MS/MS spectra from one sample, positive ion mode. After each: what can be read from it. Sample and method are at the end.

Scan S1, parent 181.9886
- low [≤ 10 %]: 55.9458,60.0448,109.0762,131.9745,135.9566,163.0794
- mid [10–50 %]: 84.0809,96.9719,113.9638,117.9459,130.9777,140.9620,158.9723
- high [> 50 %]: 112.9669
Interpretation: Reads as inorganic or metal-containing ion. Estimated probability 0.80. Eluted at 0.2 min.

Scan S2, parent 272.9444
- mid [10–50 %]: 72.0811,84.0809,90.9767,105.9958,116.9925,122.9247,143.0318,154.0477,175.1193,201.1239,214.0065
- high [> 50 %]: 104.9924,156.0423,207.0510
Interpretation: Reads as inorganic or metal-containing ion. A better scan would help confirm this. Estimated probability 0.78. Eluted at 0.2 min.

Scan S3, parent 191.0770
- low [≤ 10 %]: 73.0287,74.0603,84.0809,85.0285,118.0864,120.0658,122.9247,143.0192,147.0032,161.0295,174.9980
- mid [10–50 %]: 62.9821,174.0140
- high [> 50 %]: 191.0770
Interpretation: By mass alone: 120.0658 C4H10NO3+, 118.0864 C5H12NO2+. Eluted at 0.2 min.

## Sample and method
Organism: Lactobacillus acidophilus
MS platform: Q Exactive
Study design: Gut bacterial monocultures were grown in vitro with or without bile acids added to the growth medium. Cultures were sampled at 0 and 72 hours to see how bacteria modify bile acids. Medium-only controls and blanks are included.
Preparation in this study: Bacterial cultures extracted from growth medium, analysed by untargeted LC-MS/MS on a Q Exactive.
Strain: G000011985 | Lactobacillus acidophilus ATCC 832
Study: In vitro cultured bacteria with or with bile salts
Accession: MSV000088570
